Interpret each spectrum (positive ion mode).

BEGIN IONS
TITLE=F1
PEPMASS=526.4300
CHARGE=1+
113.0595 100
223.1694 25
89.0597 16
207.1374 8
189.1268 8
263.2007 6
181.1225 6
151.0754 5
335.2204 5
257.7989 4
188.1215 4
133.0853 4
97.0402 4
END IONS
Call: C27H60NO8+; most likely C27H56O8 as [M+NH4]+. No structure assigned. Likely class: Organooxygen compounds. A better scan would help confirm this. Estimated probability 0.88. Retention time: 5.6 min.
Chance of each structure for C27H56O8 [M+NH4]+: CCCCCCCCCCCCCOCCOCCOCCOCCOCCOCCOCCO 0.15 | CCCCCCCCCCCC(C)OCCOCCOCCOCCOCCOCCOCCO (in silico) 0.08 | none of these 0.77
Peaks: 263.2007 = C17H27O2+ | 223.1694 = C14H23O2+ | 207.1374 = C13H19O2+ | 189.1268 = C13H17O+ | 181.1225 = C11H17O2+ | 151.0754 = C9H11O2+ | 113.0595 = C6H9O2+

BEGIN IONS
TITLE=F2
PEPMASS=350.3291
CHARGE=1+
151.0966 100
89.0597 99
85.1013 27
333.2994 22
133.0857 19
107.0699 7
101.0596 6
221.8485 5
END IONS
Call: By mass alone: 107.0699 C4H11O3+, 89.0597 C4H9O2+, 85.1013 C6H13+. Often a marker: 89.0597 (polyethylene glycol unit); isomers are possible. Retention time: 5.6 min.

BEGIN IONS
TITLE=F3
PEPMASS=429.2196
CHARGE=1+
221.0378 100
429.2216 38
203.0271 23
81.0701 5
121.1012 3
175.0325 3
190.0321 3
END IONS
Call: Ranked ion formulas (unconfirmed): C24H33N2O3S+ (score 0.14, explains 94%). By mass alone: 81.0701 C6H9+. Retention time: 5.6 min.

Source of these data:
Organism or sample type: Pseudomonas
Acquired on: Q Exactive
Fraction: 19
Data set: Fractions Pseudomonas
Repository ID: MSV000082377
